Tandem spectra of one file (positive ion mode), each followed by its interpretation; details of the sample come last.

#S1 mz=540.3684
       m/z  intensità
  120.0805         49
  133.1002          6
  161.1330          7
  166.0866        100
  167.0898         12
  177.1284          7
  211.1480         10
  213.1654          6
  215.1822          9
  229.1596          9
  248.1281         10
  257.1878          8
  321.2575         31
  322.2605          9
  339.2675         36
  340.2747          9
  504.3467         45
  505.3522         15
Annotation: Likely Phe-DCA, CC(CCC(=O)NC(Cc1ccccc1)C(=O)O)C1CCC2C3CCC4CC(O)CCC4(C)C3CC(O)C12C (C33H49NO5, [M+H]+). Likely class: Steroids and steroid derivatives. Confidence 0.72. Eluted at 6.3 min.
Annotated peaks: 504.3467 C33H46NO3+ (loss of 2 H2O); 339.2675 C24H35O+; 321.2575 C24H33+; 248.1281 C14H18NO3+ from *C(C)CCC(=O)NC(Cc1ccccc1)C(=O)O; 229.1596 C16H21O+; 211.1480 C16H19+; 177.1284 C12H17O+; 166.0866 C9H12NO2+ from *NC(Cc1ccccc1)C(=O)O; 161.1330 C12H17+; 120.0805 C8H10N+ phenylalanine immonium
Ranked candidates for C33H49NO5 [M+H]+: Phe-DCA, CC(CCC(=O)NC(Cc1ccccc1)C(=O)O)C1CCC2C3CCC4CC(O)CCC4(C)C3CC(O)C12C, p=0.72; Phenylalanine conjugated chenodeoxycholic acid, CC(CCC(=O)NC(Cc1ccccc1)C(=O)O)C1CCC2C3C(O)CC4CC(O)CCC4(C)C3CCC12C, p=0.04; none of these, p=0.24

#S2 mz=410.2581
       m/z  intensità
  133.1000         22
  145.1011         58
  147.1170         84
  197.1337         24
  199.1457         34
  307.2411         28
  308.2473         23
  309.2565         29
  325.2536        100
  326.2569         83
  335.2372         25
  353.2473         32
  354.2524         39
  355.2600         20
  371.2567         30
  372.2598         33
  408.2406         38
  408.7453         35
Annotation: Small ions: 147.1170 C11H15+, 145.1011 C11H13+. Eluted at 5.7 min.

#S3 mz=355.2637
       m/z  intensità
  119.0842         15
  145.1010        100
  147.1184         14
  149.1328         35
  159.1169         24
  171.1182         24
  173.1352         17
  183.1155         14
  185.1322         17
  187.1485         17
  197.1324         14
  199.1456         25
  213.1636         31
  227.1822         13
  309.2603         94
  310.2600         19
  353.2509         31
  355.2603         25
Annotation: Composition C24H35O2+; not identified further. This scan alone may not settle the call. Eluted at 5.7 min.

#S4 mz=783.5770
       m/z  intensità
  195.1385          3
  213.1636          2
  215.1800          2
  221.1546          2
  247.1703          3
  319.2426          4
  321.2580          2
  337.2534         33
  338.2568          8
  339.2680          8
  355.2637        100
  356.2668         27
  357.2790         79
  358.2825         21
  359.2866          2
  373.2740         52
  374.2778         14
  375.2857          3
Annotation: Tentatively CC(CCC(=O)O)C1CCC2C3C(O)CC4CC(OC(=O)CCC(C)C5CCC6C7C(O)CC8CC(O)CCC8(C)C7CC(O)C56C)CCC4(C)C3CCC12C or a related isomer (C48H78O8, [M+H]+). Confidence 0.52. Eluted at 6.0 min.
Annotated peaks: 373.2740 C24H37O3+; 357.2790 C24H37O2+; 355.2637 C24H35O2+; 339.2680 C24H35O+; 337.2534 C24H33O+; 319.2426 C24H31+
Ranked candidates for C48H78O8 [M+H]+: CC(CCC(=O)O)C1CCC2C3C(O)CC4CC(OC(=O)CCC(C)C5CCC6C7C(O)CC8CC(O)CCC8(C)C7CC(O)C56C)CCC4(C)C3CCC12C, p=0.38; CC(CCC(=O)OC1CCC2(C)C(C1)CC(O)C1C2CC(O)C2(C)C(C(C)CCC(=O)O)CCC12)C1CCC2C3CCC4CC(O)CCC4(C)C3CC(O)C12C, p=0.10; CC(CCC(=O)OC1CCC2(C)C(C1)CC(O)C1C2CC(O)C2(C)C(C(C)CCC(=O)O)CCC12)C1CCC2C3C(O)CC4CC(O)CCC4(C)C3CCC12C, p=0.07; none of these, p=0.45

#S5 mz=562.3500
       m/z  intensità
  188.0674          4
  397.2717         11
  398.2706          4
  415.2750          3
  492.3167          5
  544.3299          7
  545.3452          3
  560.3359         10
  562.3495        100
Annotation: Likely Phenylalanine conjugated chenodeoxycholic acid, CC(CCC(=O)NC(Cc1ccccc1)C(=O)O)C1CCC2C3C(O)CC4CC(O)CCC4(C)C3CCC12C or a close isomer (C33H49NO5, [M+Na]+). Eluted at 6.3 min.

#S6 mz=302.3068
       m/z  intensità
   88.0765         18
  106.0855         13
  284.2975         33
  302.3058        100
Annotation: Composition C18H40NO2+; not identified further. This scan alone may not settle the call. Eluted at 5.8 min.

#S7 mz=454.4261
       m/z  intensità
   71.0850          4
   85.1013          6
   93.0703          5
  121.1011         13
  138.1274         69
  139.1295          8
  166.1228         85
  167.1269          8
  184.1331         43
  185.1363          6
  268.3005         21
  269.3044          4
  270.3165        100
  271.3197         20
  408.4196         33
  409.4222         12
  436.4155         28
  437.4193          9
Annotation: Tentatively 10-(octadecylamino)-10-oxodecanoic acid, CCCCCCCCCCCCCCCCCCNC(=O)CCCCCCCCC(=O)O or a related isomer (C28H55NO3, [M+H]+). Confidence 0.69. Eluted at 9.2 min.
Annotated peaks: 436.4155 C28H54NO2+ (loss of H2O); 408.4196 C27H54NO+ (loss of CH2O2); 270.3165 C18H40N+ (loss of C10H16O3); 268.3005 C18H38N+ (loss of C10H18O3); 184.1331 C10H18NO2+; 166.1228 C10H16NO+; 138.1274 C9H16N+; 121.1011 C9H13+; 93.0703 C7H9+; 85.1013 C6H13+
Ranked candidates for C28H55NO3 [M+H]+: 10-(octadecylamino)-10-oxodecanoic acid, CCCCCCCCCCCCCCCCCCNC(=O)CCCCCCCCC(=O)O, p=0.69; none of these, p=0.31

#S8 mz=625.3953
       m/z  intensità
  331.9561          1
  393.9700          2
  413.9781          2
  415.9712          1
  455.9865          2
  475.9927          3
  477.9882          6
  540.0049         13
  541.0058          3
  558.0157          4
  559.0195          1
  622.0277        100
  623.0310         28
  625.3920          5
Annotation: Tentative composition C34H57O10+. This spectrum alone may not be enough to confirm it. Much of the strong signal is not assigned to this ion. Eluted at 6.7 min.

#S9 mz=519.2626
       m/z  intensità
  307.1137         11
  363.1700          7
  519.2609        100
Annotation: Tentative composition C32H36N2NaO3+. Another ion of the same compound would help confirm this. Eluted at 8.3 min.

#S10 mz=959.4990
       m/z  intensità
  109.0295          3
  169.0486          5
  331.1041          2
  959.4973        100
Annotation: Composition C49H76NaO17+; not identified further. Another ion of the same compound would help confirm this. Eluted at 6.6 min.

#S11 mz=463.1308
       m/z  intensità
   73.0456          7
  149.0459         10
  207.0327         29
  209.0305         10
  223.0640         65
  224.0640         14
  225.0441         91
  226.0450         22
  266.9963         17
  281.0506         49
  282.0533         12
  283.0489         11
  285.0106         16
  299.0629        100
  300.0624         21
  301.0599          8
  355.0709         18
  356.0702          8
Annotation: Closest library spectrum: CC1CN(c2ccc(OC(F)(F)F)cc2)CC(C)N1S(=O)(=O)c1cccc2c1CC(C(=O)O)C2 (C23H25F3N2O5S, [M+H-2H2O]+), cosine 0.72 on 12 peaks; too weak to name it. Small ions: 149.0459 C6H5N4O+. Eluted at 7.7 min.

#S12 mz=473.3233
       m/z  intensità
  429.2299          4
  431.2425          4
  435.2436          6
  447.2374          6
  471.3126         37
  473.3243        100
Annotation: Tentative composition C27H46NaO5+. This scan alone may not settle the call. Eluted at 6.1 min.

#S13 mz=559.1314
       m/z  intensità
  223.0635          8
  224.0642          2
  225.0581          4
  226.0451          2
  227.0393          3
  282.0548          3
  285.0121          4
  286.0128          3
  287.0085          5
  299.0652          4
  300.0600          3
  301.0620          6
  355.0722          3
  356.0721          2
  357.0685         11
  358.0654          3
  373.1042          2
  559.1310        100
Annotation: Reads as siloxane background ion. This scan alone may not settle the call. Confidence 0.93. Eluted at 8.4 min.

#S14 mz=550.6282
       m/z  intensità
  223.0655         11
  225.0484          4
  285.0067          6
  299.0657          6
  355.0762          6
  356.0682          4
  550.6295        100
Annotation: Reads as siloxane background ion. Confidence 0.95. Eluted at 8.5 min.

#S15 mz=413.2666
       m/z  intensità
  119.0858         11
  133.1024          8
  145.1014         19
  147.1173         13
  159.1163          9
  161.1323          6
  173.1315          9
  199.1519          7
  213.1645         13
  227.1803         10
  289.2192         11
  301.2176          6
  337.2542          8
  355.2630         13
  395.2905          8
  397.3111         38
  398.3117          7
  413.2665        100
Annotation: Ion C24H38NaO4+, likely [M+Na]+ of C24H38O4; structure open. Likely class: Steroids and steroid derivatives. Confidence 0.71. Eluted at 6.0 min.
Annotated peaks: 413.2665 precursor; 355.2630 C24H35O2+ (loss of H3NaO2); 337.2542 C24H33O+ (loss of H5NaO3); 301.2176 C20H29O2+ (loss of C4H9NaO2); 227.1803 C17H23+ (loss of C7H15NaO4); 213.1645 C16H21+; 161.1323 C12H17+; 159.1163 C12H15+; 147.1173 C11H15+; 145.1014 C11H13+; 119.0858 C9H11+
Ranked candidates for C24H38O4 [M+Na]+: Apocholic acid, CC(CCC(=O)O)C1CCC2=C3CCC4CC(O)CCC4(C)C3CC(O)C21C, p=0.29; 7alpha,12alpha-Dihydroxy-5beta-chol-2-en-24-oic Acid, CC(CCC(=O)O)C1CCC2C3C(O)CC4CC=CCC4(C)C3CC(O)C12C, p=0.05; none of these, p=0.66

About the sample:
Source: Acinonyx jubatus
Instrument: maXis
Time: day 4 of diet change
Material: feces
Health: healthy
Title: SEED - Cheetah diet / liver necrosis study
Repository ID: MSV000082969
